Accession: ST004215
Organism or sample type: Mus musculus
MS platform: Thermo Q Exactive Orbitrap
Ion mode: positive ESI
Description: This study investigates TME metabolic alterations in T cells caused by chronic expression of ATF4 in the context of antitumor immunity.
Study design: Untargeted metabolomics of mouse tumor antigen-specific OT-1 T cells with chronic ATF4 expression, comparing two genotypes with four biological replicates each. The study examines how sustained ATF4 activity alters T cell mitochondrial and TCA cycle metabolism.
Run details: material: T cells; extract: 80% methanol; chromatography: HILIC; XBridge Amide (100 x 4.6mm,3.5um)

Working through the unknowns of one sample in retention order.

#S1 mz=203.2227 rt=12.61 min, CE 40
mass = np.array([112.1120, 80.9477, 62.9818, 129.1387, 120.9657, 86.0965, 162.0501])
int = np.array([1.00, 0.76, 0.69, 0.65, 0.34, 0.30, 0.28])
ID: The ion is C10H27N4+. Much of the strong signal is not assigned to this ion. The spectrum may be mixed.

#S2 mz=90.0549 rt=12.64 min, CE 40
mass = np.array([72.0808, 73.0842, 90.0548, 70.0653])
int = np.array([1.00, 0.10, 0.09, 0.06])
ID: The ion is C3H8NO2+. Much of the strong signal is not assigned to this ion.

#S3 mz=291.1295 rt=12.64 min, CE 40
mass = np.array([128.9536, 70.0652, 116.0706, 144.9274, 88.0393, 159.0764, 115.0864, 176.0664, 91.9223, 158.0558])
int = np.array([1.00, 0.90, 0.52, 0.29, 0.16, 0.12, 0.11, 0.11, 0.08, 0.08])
label = ["", "C4H8N+", "C5H10NO2+", "", "C3H6NO2+", "C6H11N2O3+", "C5H11N2O+", "C5H10N3O4+", "", "C5H8N3O3+"]
ID: [M+H]+ of C10H18N4O6; best candidate, uncertain: Argininosuccinic acid, N=C(NCCCC(N)C(=O)O)NC(CC(=O)O)C(=O)O. Estimated probability 0.53.
Structure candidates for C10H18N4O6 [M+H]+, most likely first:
- Argininosuccinic acid, N=C(NCCCC(N)C(=O)O)NC(CC(=O)O)C(=O)O: 0.53
- not listed: 0.47

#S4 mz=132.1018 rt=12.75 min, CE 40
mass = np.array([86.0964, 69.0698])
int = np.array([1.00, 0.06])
label = ["C5H12N+ (loss of CH2O2)", "C5H9+ (loss of CH5NO2)"]
ID: C6H14NO2+; most likely C6H13NO2 as [M+H]+. No structure assigned. Estimated probability 0.78.
Structure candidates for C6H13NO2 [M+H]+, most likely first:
- Leucine, CC(C)CC(N)C(=O)O: 0.36
- Isoleucine, CCC(C)C(N)C(=O)O: 0.08
- Norleucine, CCCCC(N)C(=O)O: 0.04
- not listed: 0.52

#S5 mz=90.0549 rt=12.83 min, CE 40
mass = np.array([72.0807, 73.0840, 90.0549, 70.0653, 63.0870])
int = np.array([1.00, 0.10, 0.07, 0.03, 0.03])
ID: The ion is C3H8NO2+. Much of the strong signal is not assigned to this ion.

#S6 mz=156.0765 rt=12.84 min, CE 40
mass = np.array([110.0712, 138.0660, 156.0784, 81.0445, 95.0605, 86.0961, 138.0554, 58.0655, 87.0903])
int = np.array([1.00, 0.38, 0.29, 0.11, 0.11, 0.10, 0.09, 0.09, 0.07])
label = ["C5H8N3+ (loss of CH2O2)", "C6H8N3O+ (loss of H2O)", "C6H10N3O2+ (precursor)", "C4H5N2+ (loss of C2H5NO2)", "C5H7N2+ (loss of CH3NO2)", "", "", "C3H8N+ (loss of C3H2N2O2)", ""]
ID: [M+H]+ of C6H9N3O2; best candidate, uncertain: histidine, NC(Cc1c[nH]cn1)C(=O)O. Estimated probability 0.67.
Structure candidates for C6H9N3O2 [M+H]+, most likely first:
- histidine, NC(Cc1c[nH]cn1)C(=O)O: 0.67
- not listed: 0.33

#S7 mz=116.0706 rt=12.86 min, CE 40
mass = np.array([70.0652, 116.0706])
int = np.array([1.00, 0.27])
label = ["C4H8N+ pyrrolinium (proline/pyrrolidine immonium)", "C5H10NO2+ (precursor)"]
ID: [M+H]+ of C5H9NO2, probably Proline, O=C(O)C1CCCN1. Likely class: Carboxylic acids and derivatives. This scan alone may not settle the call. Estimated probability 0.86.
Structure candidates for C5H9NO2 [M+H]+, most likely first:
- Proline, O=C(O)C1CCCN1: 0.86
- not listed: 0.14

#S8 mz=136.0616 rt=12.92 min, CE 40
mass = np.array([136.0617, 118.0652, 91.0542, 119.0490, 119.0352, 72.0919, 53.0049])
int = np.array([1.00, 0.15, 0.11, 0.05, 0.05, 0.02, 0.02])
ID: The ion is C5H6N5+.
